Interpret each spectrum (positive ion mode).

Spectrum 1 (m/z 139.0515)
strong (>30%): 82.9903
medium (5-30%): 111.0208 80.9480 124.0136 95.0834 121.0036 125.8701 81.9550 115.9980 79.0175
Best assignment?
Precursor loses C2H4 to 111.0208. No confident formula. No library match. RT 2.4 min.

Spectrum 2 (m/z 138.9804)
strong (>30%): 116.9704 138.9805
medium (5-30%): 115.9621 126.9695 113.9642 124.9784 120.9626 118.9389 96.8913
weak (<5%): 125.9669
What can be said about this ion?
Likely inorganic or metal-containing ion. Confidence 0.80. RT 9.8 min.

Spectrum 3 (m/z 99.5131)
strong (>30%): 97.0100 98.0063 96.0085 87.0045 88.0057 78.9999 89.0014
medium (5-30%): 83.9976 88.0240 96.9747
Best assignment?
No confident formula. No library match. RT 7.3 min.

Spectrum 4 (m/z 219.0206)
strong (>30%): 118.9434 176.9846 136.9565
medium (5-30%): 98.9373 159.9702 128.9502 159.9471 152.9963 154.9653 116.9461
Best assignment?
Likely inorganic or metal-containing ion. Confidence 0.65. RT 1.1 min.

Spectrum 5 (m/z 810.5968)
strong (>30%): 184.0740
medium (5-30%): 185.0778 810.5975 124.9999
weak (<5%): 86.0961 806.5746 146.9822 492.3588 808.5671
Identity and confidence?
Ion C46H85NO8P+, likely [M+H]+ of C46H84NO8P; structure open. Class: Glycerophospholipids. Confidence 0.93. RT 9.5 min.

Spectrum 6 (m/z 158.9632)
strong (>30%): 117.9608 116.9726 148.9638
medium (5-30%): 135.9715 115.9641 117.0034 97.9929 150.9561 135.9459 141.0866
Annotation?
Likely inorganic or metal-containing ion. Confidence 0.65. RT 8.6 min.

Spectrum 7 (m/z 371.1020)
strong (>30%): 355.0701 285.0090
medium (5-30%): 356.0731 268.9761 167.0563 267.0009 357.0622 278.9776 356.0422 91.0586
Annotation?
Likely siloxane background ion. Confidence 0.95. RT 8.5 min.

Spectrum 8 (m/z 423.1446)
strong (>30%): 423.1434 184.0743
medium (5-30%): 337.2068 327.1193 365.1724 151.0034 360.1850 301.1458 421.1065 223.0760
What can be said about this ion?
No confident formula. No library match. RT 9.0 min.

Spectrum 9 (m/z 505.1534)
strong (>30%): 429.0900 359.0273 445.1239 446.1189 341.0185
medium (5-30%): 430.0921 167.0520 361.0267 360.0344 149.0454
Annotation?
Likely siloxane background ion. Confidence 0.95. RT 9.7 min.

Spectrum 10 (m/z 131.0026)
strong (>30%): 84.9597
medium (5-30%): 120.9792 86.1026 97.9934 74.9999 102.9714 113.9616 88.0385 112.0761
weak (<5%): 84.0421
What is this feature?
Likely inorganic or metal-containing ion. Confidence 0.80. RT 0.4 min.

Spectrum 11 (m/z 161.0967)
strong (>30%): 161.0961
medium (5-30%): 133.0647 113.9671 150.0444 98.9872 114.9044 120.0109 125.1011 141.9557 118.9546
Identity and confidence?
Precursor loses C2H4 to 133.0647. Tentative composition C11H13O+. This spectrum alone may not be enough to confirm it. RT 3.7 min.

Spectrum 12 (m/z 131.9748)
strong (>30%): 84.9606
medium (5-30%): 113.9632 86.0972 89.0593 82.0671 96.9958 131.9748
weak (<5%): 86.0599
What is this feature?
Precursor loses H2O to 113.9632. No confident formula. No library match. RT 1.3 min.

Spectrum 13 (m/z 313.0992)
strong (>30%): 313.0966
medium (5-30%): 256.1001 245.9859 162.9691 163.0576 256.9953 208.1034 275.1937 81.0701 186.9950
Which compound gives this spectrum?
No confident formula. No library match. RT 5.5 min.

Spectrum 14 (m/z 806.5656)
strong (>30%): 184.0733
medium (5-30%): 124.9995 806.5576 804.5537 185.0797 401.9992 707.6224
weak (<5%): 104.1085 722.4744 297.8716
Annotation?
Likely the lipid PC 38:6 (C46H80NO8P, [M+H]+). Confidence 0.74. RT 10.0 min.

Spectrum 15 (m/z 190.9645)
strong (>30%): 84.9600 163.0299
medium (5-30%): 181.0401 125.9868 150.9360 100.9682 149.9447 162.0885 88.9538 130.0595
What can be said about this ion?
Likely inorganic or metal-containing ion. Confidence 0.65. RT 0.6 min.

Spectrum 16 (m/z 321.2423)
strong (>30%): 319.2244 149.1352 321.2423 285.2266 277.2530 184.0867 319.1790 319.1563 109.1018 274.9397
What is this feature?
Precursor loses CO2 to 277.2530. Tentative composition C20H33O3+. Some main peaks are unassigned, so the spectrum may be mixed. RT 7.6 min.

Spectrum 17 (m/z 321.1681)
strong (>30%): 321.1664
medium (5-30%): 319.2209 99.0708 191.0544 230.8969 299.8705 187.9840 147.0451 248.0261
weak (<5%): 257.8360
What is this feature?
Tentative composition C16H26NaO5+. This ion alone may not settle the call. RT 7.7 min.

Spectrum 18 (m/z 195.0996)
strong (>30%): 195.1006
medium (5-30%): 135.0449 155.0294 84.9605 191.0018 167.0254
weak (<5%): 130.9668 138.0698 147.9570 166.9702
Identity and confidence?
Tentative composition C9H16NaO3+. This scan alone may not settle the call. RT 0.3 min.

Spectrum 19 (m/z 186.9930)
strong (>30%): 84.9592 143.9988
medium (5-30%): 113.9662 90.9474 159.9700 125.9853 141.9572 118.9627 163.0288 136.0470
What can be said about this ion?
Likely inorganic or metal-containing ion. Confidence 0.65. RT 0.5 min.

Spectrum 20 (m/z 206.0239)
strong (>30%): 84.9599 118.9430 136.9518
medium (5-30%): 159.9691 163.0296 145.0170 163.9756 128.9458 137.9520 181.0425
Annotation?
Likely inorganic or metal-containing ion. Confidence 0.65. RT 0.5 min.

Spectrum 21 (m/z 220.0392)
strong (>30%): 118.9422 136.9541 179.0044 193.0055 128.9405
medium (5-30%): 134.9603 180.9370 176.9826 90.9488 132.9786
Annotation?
Likely inorganic or metal-containing ion. Confidence 0.65. RT 1.0 min.

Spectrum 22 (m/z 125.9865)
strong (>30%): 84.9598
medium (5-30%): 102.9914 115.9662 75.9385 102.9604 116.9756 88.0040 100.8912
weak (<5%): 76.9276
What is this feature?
Likely inorganic or metal-containing ion. Confidence 0.80. RT 7.8 min.

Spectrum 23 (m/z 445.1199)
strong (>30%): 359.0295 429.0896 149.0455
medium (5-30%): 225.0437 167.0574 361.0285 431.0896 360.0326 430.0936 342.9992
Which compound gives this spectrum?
Tentative composition C20H26KN2O5S+. This scan alone may not settle the call. RT 9.6 min.

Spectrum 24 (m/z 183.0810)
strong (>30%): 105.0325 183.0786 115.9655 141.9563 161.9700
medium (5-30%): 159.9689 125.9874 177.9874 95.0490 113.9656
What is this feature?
[M+H]+ of C13H10O; best candidate, uncertain: Benzophenone, O=C(c1ccccc1)c1ccccc1. Some main peaks are unassigned, so the spectrum may be mixed. RT 6.4 min.

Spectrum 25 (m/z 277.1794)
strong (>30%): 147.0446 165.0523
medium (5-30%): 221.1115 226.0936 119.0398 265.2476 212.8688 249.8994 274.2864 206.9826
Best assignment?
Tentative composition C17H25O3+. Some main peaks are unassigned, so the spectrum may be mixed. RT 7.4 min.

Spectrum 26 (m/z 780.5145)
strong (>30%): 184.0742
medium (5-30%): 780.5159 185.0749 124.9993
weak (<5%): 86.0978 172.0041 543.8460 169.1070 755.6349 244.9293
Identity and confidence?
Tentative composition C43H75NO9P+. This scan alone may not settle the call. Confidence 0.81. RT 8.7 min.

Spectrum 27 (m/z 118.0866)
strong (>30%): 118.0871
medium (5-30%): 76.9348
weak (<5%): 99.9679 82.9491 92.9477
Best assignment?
Tentative composition C5H12NO2+. RT 7.1 min.

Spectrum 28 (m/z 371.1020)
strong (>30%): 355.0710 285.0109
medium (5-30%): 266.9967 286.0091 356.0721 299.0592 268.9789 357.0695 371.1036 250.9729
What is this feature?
Likely siloxane background ion. This scan alone may not settle the call. Confidence 0.93. RT 9.6 min.

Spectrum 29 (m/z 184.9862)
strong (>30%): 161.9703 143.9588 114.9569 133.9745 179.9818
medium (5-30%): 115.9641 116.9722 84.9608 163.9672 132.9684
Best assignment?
Likely inorganic or metal-containing ion. Confidence 0.65. RT 8.0 min.

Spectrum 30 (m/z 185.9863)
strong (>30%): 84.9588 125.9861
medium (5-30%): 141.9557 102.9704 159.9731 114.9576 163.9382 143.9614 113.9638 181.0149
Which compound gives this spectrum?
Likely inorganic or metal-containing ion. Confidence 0.65. RT 0.7 min.

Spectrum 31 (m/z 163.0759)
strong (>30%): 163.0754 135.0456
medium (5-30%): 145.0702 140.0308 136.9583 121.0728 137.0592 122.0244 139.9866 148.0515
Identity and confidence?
Precursor loses C2H4 to 135.0456. No confident formula. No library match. RT 3.3 min.

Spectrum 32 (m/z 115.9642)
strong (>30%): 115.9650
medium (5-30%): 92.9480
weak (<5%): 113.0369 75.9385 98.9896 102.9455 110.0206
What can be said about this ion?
Likely inorganic or metal-containing ion. This scan alone may not settle the call. Confidence 0.75. RT 8.1 min.

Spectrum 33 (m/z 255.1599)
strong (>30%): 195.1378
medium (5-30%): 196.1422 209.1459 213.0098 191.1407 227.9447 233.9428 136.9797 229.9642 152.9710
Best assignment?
Precursor loses C2H4O2 to 195.1378. Ion C14H23O4+, likely [M+H]+ of C14H22O4; structure open. This scan alone may not settle the call. Confidence 0.76. RT 5.6 min.

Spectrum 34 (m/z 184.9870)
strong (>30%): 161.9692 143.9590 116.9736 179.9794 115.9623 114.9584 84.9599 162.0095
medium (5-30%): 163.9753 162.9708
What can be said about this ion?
Likely inorganic or metal-containing ion. Confidence 0.65. RT 7.1 min.

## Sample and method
Instrument: maXis 4G
This injection: run type: blank
Data set: Nobel twin study blood plasma
